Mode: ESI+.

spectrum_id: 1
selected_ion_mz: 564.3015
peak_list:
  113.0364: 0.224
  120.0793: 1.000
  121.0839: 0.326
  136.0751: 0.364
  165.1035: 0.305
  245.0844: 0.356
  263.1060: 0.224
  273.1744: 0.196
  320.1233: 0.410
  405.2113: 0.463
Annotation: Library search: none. No formula scored well. Observed at 3.9 min.

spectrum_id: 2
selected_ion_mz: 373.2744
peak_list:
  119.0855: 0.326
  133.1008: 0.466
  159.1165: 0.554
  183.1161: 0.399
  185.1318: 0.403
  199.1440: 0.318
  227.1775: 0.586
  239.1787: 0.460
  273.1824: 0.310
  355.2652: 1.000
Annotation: The ion is C24H37O3+. Observed at 5.5 min.

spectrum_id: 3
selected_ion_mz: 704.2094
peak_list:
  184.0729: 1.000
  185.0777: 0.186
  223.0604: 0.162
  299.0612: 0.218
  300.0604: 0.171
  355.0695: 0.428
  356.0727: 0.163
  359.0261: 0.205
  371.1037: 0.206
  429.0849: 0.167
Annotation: Likely siloxane background ion. Observed at 10.3 min.

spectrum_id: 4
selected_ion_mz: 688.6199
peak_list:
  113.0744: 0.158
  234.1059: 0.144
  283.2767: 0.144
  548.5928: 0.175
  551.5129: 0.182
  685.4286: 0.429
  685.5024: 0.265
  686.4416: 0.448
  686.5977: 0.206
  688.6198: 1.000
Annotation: The ion is C42H83NNaO4+. This ion alone may not settle the call. Much of the strong signal is not assigned to this ion. Observed at 11.1 min.

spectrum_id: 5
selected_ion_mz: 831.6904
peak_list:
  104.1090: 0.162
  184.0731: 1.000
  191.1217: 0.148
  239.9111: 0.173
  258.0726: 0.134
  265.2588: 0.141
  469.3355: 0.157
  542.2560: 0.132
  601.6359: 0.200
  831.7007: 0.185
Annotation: Ion formula probably C47H96N2O7P+. This scan alone may not settle the call. Observed at 13.5 min.

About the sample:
Study organism: Pseudomonas aeruginosa group
MS platform: maXis
Setting: pH 8.5
Material: sputum culture in artificial CF medium
Health: cystic fibrosis
Project: WinCF pH Experiments
Accession: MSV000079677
